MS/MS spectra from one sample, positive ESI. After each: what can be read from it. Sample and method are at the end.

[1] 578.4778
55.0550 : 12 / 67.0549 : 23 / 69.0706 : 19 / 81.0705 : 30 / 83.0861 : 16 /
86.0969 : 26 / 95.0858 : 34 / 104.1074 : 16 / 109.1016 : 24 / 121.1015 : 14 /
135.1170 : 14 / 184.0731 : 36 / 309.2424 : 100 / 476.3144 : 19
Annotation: Small ions: 135.1170 C10H15+, 121.1015 C9H13+, 109.1016 C8H13+, 104.1074 C5H14NO+, 95.0858 C7H11+, 86.0969 C5H12N+, 83.0861 C6H11+, 81.0705 C6H9+, 69.0706 C5H9+, 67.0549 C5H7+, 55.0550 C4H7+. Possible markers: 104.1074 (choline). Formula: undetermined. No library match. It comes off at 55.1 min.

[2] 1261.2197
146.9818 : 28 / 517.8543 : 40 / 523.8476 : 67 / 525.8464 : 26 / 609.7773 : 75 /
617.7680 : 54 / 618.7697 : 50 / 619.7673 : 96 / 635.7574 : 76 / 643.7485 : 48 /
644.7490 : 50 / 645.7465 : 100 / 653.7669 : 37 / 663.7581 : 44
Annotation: Formula: undetermined. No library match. It comes off at 57.3 min.

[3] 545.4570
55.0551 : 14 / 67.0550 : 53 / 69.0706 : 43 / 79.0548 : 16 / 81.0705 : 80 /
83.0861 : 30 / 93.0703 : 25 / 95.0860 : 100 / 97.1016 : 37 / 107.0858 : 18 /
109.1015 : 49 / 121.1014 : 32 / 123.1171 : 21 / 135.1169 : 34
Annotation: Ion formula probably C35H61O4+. (p = 0.70). It comes off at 57.6 min.
Fragment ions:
  135.1169 = C10H15+
  123.1171 = C9H15+
  121.1014 = C9H13+
  109.1015 = C8H13+
  107.0858 = C8H11+
  97.1016 = C7H13+
  95.0860 = C7H11+
  93.0703 = C7H9+
  83.0861 = C6H11+
  81.0705 = C6H9+
  79.0548 = C6H7+
  69.0706 = C5H9+
  67.0550 = C5H7+
  55.0551 = C4H7+

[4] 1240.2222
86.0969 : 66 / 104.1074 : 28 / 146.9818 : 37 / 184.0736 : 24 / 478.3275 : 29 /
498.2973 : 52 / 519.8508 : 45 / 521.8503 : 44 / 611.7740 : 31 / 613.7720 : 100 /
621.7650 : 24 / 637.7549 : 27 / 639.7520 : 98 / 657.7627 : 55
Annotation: Small ions: 104.1074 C5H14NO+, 86.0969 C5H12N+. Possible markers: 104.1074 (choline). Formula: undetermined. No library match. It comes off at 57.4 min.

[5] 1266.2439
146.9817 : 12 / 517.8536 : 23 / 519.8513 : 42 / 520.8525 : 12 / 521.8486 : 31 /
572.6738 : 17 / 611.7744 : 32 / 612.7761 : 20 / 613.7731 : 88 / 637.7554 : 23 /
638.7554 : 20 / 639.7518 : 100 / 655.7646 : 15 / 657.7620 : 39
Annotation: Formula: undetermined. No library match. It comes off at 57.0 min.

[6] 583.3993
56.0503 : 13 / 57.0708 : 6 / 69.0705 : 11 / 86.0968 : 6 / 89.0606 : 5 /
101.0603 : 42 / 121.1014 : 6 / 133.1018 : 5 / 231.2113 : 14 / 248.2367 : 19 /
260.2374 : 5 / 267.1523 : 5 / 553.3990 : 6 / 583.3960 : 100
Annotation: Small ions: 133.1018 C10H13+, 121.1014 C9H13+, 101.0603 C5H9O2+, 89.0606 C4H9O2+, 86.0968 C5H12N+, 69.0705 C5H9+. Formula: undetermined. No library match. It comes off at 56.5 min.

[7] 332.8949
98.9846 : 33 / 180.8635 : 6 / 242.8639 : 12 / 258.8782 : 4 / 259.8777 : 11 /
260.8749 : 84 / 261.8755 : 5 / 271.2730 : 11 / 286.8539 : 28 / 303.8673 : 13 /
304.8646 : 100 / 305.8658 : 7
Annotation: Reads as inorganic or metal-containing ion. (p = 0.80). It comes off at 57.4 min.

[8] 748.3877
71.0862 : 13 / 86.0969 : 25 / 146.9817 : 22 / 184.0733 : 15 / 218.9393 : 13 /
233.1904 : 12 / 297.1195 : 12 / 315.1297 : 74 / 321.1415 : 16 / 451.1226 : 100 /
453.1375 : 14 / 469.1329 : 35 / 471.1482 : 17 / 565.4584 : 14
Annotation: Small ions: 86.0969 C5H12N+, 71.0862 C5H11+. Formula: undetermined. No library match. It comes off at 56.7 min.

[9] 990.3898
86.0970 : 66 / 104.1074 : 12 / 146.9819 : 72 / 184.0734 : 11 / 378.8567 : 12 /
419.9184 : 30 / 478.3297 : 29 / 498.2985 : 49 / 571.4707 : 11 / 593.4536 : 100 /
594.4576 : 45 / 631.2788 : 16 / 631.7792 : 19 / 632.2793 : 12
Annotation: Small ions: 104.1074 C5H14NO+, 86.0970 C5H12N+. Formula: undetermined. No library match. It comes off at 57.8 min.

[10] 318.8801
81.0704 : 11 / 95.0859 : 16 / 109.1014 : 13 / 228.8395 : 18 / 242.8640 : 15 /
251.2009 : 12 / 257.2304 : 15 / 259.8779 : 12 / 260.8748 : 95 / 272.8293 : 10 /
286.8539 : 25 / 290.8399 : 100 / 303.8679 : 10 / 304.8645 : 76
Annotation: Reads as inorganic or metal-containing ion. (p = 0.80). It comes off at 57.2 min.

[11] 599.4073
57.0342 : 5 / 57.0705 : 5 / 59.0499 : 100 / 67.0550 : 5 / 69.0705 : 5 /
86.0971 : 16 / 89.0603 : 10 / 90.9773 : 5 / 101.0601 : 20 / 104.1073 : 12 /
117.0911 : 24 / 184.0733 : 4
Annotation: Small ions: 117.0911 C6H13O2+, 104.1073 C5H14NO+, 101.0601 C5H9O2+, 89.0603 C4H9O2+, 86.0971 C5H12N+, 57.0342 C3H5O+. Formula: undetermined. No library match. It comes off at 55.2 min.

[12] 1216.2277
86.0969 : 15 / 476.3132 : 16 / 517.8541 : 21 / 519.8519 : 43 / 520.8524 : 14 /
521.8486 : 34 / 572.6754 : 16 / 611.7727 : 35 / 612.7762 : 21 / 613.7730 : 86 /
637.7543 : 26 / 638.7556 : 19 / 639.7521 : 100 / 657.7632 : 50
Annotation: Small ions: 86.0969 C5H12N+. Formula: undetermined. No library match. It comes off at 55.5 min.

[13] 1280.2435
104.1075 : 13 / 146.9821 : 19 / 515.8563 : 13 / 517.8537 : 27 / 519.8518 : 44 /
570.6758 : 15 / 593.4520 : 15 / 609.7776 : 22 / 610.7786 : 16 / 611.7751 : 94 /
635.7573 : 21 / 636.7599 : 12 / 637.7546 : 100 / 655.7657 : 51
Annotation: Small ions: 104.1075 C5H14NO+. Formula: undetermined. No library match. It comes off at 57.1 min.

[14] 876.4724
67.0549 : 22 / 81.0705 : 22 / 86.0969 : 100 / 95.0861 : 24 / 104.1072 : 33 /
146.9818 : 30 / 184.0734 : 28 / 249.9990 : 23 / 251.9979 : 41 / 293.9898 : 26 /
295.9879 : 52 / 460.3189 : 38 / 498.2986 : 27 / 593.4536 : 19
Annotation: Small ions: 104.1072 C5H14NO+, 95.0861 C7H11+, 86.0969 C5H12N+, 81.0705 C6H9+, 67.0549 C5H7+. Possible markers: 104.1072 (choline). Formula: undetermined. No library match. It comes off at 57.0 min.

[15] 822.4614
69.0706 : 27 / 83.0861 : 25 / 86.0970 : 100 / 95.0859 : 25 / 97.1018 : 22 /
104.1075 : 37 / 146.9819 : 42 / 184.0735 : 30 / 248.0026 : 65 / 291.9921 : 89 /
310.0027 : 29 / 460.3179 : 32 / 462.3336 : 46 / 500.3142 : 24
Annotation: Small ions: 104.1075 C5H14NO+, 97.1018 C7H13+, 95.0859 C7H11+, 86.0970 C5H12N+, 83.0861 C6H11+, 69.0706 C5H9+. Possible markers: 104.1075 (choline). Formula: undetermined. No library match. It comes off at 54.9 min.

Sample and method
Sample origin: Bathymodiolus childressi
MS platform: Q Exactive
Preparation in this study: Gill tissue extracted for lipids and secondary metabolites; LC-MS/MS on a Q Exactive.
Material: gill tissue
Title: Bathymodiolus comp
Accession: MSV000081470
